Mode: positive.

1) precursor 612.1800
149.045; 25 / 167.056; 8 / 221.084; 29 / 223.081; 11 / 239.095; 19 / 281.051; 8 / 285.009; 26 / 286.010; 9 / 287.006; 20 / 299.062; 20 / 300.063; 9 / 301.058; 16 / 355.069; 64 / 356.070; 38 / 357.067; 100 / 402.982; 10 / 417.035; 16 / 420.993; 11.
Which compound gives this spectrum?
Likely siloxane background ion. This scan alone may not settle the call. Estimated probability 0.63. Retention time: 0.1 min.

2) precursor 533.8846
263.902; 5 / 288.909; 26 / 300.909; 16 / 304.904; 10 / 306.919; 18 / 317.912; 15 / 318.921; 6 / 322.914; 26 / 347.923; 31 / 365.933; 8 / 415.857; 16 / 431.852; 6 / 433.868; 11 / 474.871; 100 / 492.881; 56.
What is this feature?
Likely inorganic or metal-containing ion. Estimated probability 0.80. Retention time: 0.2 min.

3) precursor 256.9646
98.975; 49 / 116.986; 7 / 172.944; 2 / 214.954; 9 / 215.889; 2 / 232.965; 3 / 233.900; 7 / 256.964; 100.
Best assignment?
Likely inorganic or metal-containing ion. Estimated probability 0.80. Retention time: 0.2 min.

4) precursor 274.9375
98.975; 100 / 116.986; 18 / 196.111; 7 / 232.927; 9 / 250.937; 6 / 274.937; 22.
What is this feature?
Likely inorganic or metal-containing ion. Estimated probability 0.80. Retention time: 0.2 min.

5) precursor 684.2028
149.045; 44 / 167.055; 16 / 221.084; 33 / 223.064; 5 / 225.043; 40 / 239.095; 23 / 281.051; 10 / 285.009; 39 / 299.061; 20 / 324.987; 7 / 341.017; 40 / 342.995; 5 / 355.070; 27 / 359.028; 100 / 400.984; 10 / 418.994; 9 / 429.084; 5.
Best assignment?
Likely siloxane background ion. Estimated probability 0.95. Retention time: 0.2 min.

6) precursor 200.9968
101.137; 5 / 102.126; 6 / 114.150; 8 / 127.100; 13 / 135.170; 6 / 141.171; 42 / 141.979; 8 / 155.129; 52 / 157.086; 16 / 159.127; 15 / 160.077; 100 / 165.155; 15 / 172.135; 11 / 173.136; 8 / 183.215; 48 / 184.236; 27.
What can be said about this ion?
Likely inorganic or metal-containing ion. This scan alone may not settle the call. Estimated probability 0.77. Retention time: 0.3 min.

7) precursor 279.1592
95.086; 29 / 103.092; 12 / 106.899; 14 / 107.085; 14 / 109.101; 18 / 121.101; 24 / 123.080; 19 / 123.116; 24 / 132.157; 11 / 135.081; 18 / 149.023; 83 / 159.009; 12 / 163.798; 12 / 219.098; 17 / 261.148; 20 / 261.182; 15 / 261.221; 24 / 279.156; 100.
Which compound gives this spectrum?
C16H23O4+; most likely C16H22O4 as [M+H]+. No structure assigned. Class: Benzene and substituted derivatives. Estimated probability 0.86. Retention time: 0.4 min.
Chance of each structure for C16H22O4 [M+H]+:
- 0.13 Dibutyl phthalate, CCCCOC(=O)c1ccccc1C(=O)OCCCC
- 0.03 Octyl hydrogen phthalate, CCCCCCCCOC(=O)c1ccccc1C(=O)O
- 0.84 something else
Peak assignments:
- m/z 95.086 C7H11+
- m/z 107.085 C8H11+
- m/z 109.101 C8H13+
- m/z 121.101 C9H13+
- m/z 123.080 C8H11O+
- m/z 123.116 C9H15+
- m/z 135.081 C9H11O+
- m/z 149.023 C8H5O3+
- m/z 261.148 C16H21O3+
- m/z 279.156 C16H23O4+ (precursor)

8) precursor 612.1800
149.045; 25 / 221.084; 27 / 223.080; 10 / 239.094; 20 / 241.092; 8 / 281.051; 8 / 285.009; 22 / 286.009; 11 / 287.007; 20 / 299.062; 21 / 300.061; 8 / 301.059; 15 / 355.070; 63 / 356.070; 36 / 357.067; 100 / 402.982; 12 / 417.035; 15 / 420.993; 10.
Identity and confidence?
Likely siloxane background ion. This scan alone may not settle the call. Estimated probability 0.93. Retention time: 1.1 min.

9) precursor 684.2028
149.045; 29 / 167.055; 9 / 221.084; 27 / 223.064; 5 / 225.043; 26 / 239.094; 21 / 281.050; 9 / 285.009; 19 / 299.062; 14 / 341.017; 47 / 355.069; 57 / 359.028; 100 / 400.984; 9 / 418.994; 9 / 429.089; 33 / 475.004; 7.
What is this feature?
Likely siloxane background ion. Estimated probability 0.95. Retention time: 1.2 min.

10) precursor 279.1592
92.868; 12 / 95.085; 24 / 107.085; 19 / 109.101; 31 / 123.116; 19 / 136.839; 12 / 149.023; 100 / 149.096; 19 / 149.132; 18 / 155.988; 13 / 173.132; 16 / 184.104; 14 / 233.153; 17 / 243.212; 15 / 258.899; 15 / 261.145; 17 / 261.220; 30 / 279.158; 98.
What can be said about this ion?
C16H23O4+; most likely C16H22O4 as [M+H]+. No structure assigned. Class: Benzene and substituted derivatives. Estimated probability 0.84. Retention time: 1.4 min.
Peak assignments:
- m/z 95.085 C7H11+
- m/z 107.085 C8H11+
- m/z 109.101 C8H13+
- m/z 123.116 C9H15+
- m/z 149.023 C8H5O3+
- m/z 149.096 C10H13O+
- m/z 149.132 C11H17+
- m/z 173.132 C13H17+
- m/z 233.153 C15H21O2+
- m/z 279.158 C16H23O4+ (precursor)

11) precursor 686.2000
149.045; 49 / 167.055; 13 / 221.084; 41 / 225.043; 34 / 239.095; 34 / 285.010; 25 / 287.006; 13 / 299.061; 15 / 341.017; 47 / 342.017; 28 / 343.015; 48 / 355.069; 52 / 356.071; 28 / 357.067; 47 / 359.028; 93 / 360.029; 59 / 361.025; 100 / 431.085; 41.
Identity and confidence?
Likely siloxane background ion. Estimated probability 0.95. Retention time: 1.7 min.

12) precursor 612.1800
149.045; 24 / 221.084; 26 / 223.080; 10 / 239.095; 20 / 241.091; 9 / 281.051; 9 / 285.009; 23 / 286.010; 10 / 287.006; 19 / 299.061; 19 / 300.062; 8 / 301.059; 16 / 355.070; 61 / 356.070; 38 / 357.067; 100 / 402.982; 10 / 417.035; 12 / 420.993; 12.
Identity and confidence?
Likely siloxane background ion. This scan alone may not settle the call. Estimated probability 0.87. Retention time: 2.2 min.

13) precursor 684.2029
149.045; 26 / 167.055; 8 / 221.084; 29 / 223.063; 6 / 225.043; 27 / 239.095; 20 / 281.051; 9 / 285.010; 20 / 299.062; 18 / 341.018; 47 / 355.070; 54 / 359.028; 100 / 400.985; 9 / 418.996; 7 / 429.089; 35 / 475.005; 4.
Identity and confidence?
Likely siloxane background ion. Estimated probability 0.95. Retention time: 2.3 min.

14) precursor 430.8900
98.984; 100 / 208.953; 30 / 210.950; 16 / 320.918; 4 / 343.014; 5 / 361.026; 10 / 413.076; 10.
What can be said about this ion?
Likely inorganic or metal-containing ion. Estimated probability 0.80. Retention time: 2.3 min.

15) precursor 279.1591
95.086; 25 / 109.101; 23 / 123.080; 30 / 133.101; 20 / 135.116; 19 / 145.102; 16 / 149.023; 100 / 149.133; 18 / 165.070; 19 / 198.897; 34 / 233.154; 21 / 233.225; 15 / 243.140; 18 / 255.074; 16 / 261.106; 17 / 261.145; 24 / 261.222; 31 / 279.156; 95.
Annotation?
C16H23O4+; most likely C16H22O4 as [M+H]+. No structure assigned. Class: Benzene and substituted derivatives. Estimated probability 0.86. Retention time: 2.5 min.
Chance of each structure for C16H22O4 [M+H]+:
- 0.13 Dibutyl phthalate, CCCCOC(=O)c1ccccc1C(=O)OCCCC
- 0.03 Octyl hydrogen phthalate, CCCCCCCCOC(=O)c1ccccc1C(=O)O
- 0.84 something else
Peak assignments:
- m/z 95.086 C7H11+
- m/z 109.101 C8H13+
- m/z 123.080 C8H11O+
- m/z 133.101 C10H13+
- m/z 135.116 C10H15+
- m/z 145.102 C11H13+
- m/z 149.023 C8H5O3+
- m/z 149.133 C11H17+
- m/z 165.070 C13H9+
- m/z 233.154 C15H21O2+
- m/z 279.156 C16H23O4+ (precursor)

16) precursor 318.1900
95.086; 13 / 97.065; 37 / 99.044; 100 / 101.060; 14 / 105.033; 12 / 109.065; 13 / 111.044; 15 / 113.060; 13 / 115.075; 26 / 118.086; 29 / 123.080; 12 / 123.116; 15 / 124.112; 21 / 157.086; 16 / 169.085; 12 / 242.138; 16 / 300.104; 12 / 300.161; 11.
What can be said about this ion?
Best ion formula, uncertain: C15H28NO6+. Estimated probability 0.74. Retention time: 2.7 min.
Peak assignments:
- m/z 95.086 C7H11+
- m/z 97.065 C6H9O+
- m/z 99.044 C5H7O2+
- m/z 101.060 C5H9O2+
- m/z 105.033 C7H5O+
- m/z 109.065 C7H9O+
- m/z 111.044 C6H7O2+
- m/z 113.060 C6H9O2+
- m/z 115.075 C6H11O2+
- m/z 118.086 C5H12NO2+
- m/z 123.080 C8H11O+
- m/z 123.116 C9H15+
- m/z 124.112 C8H14N+
- m/z 157.086 C8H13O3+
- m/z 169.085 C9H13O3+
- m/z 242.138 C12H20NO4+

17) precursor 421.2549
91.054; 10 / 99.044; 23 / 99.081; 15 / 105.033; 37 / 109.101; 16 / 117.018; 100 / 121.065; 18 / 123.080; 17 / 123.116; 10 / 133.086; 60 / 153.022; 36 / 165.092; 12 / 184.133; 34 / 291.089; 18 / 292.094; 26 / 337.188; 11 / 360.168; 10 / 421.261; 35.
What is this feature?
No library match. No formula scored well. Low-mass fragments fit 165.092 C10H13O2+, 109.101 C8H13+, 99.081 C6H11O+, 91.054 C7H7+. Retention time: 2.7 min.

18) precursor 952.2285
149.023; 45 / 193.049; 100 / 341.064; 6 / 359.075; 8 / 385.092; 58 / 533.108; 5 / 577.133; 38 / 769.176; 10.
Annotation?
C48H42NO20+; most likely C48H38O20 as [M+NH4]+. No structure assigned. Estimated probability 0.76. Retention time: 2.7 min.
Chance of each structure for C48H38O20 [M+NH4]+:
- 0.14 O=C(O)c1ccc(C(=O)OCCOC(=O)c2ccc(C(=O)OCCOC(=O)c3ccc(C(=O)OCCOC(=O)c4ccc(C(=O)OCCOC(=O)c5ccc(C(=O)O)cc5)cc4)cc3)cc2)cc1 (in silico)
- 0.05 O=C(O)c1ccccc1C(=O)OCCOC(=O)c1ccccc1C(=O)OCCOC(=O)c1ccccc1C(=O)OCCOC(=O)c1ccccc1C(=O)OCCOC(=O)c1ccccc1C(=O)O (in silico)
- 0.81 something else
Peak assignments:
- m/z 149.023 C8H5O3+
- m/z 193.049 C10H9O4+
- m/z 341.064 C18H13O7+
- m/z 359.075 C18H15O8+
- m/z 385.092 C20H17O8+
- m/z 533.108 C28H21O11+
- m/z 577.133 C30H25O12+
- m/z 769.176 C40H33O16+

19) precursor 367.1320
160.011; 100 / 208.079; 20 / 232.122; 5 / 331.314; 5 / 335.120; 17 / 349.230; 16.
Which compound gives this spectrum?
[M+H]+ of C17H22N2O5S; best candidate, uncertain: COC(=O)C(NC(=O)Cc1ccccc1)C1NC(C(=O)O)C(C)(C)S1. This scan alone may not settle the call. Estimated probability 0.67. Retention time: 2.8 min.
Chance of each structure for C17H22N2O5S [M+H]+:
- 0.67 COC(=O)C(NC(=O)Cc1ccccc1)C1NC(C(=O)O)C(C)(C)S1
- 0.33 something else
Peak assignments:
- m/z 160.011 C4H4N2O5+•
- m/z 208.079 C11H14NOS+

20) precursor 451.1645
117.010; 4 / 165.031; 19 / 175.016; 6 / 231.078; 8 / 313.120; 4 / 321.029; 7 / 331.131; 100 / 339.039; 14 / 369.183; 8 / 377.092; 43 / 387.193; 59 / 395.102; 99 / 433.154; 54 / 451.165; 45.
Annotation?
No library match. Ranked ion formulas (unconfirmed): C19H33O8P2+ (98% of fragment height). Losses from the precursor: H2O to 433.154, C4H8 to 395.102. Retention time: 2.8 min.

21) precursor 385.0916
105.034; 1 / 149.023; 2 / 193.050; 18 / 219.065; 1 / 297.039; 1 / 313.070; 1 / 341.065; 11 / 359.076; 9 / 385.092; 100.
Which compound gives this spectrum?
Best ion formula, uncertain: C20H17O8+. Estimated probability 0.87. Retention time: 2.9 min.
Peak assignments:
- m/z 105.034 C7H5O+
- m/z 149.023 C8H5O3+
- m/z 193.050 C10H9O4+
- m/z 219.065 C12H11O4+
- m/z 297.039 C16H9O6+
- m/z 313.070 C17H13O6+
- m/z 341.065 C18H13O7+
- m/z 359.076 C18H15O8+
- m/z 385.092 C20H17O8+ (precursor)

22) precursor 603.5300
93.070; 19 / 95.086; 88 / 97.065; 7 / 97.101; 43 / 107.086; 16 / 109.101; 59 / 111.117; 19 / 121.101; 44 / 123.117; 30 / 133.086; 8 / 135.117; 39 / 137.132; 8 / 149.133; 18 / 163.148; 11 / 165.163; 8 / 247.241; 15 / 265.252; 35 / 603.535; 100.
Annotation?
Best ion formula, uncertain: C39H71O4+. This scan alone may not settle the call. Estimated probability 0.50. Retention time: 3.0 min.
Peak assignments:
- m/z 93.070 C7H9+
- m/z 95.086 C7H11+
- m/z 97.065 C6H9O+
- m/z 97.101 C7H13+
- m/z 107.086 C8H11+
- m/z 109.101 C8H13+
- m/z 111.117 C8H15+
- m/z 121.101 C9H13+
- m/z 123.117 C9H15+
- m/z 135.117 C10H15+
- m/z 137.132 C10H17+
- m/z 149.133 C11H17+
- m/z 163.148 C12H19+
- m/z 165.163 C12H21+
- m/z 247.241 C18H31+
- m/z 265.252 C18H33O+
- m/z 603.535 C39H71O4+ (precursor)

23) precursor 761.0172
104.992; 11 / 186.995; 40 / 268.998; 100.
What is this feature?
Reads as salt cluster ion (C18H27O18Na10+). Estimated probability 0.85. Retention time: 3.2 min.

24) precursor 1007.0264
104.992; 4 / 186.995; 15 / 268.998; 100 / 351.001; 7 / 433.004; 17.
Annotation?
Reads as salt cluster ion (C24H36O24Na13+). Estimated probability 0.54. Retention time: 3.2 min.

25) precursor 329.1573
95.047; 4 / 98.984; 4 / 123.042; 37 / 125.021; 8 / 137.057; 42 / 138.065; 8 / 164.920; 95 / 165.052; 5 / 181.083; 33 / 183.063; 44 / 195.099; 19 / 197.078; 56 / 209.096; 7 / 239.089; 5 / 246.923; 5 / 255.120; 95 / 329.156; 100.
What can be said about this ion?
C14H26NaO7+; most likely C14H26O7 as [M+Na]+. No structure assigned. This scan alone may not settle the call. Estimated probability 0.74. Retention time: 3.2 min.
Peak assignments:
- m/z 95.047 C4H8NaO+
- m/z 123.042 C5H8NaO2+
- m/z 125.021 C4H6NaO3+
- m/z 137.057 C6H10NaO2+
- m/z 165.052 C7H10NaO3+
- m/z 181.083 C8H14NaO3+
- m/z 183.063 C7H12NaO4+
- m/z 195.099 C9H16NaO3+
- m/z 197.078 C8H14NaO4+
- m/z 239.089 C10H16NaO5+
- m/z 255.120 C11H20NaO5+
- m/z 329.156 C14H26NaO7+ (precursor)

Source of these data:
Species: Homo sapiens
Acquired on: LTQ Orbitrap Velos
Study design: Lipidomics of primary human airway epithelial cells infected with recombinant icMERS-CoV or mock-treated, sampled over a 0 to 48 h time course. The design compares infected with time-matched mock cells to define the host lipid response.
Preparation in this study: MPLEx chloroform/methanol extraction of cells; lipid (organic) phase dried and analysed by reversed-phase LC-MS/MS on LTQ Orbitrap Velos, positive mode, HSS T3 column.
Extract: MPLEx chloroform/methanol, lipid phase
Material: primary human airway epithelial cells
Treatment: icMERS-CoV infection
Time: 12 h
Method: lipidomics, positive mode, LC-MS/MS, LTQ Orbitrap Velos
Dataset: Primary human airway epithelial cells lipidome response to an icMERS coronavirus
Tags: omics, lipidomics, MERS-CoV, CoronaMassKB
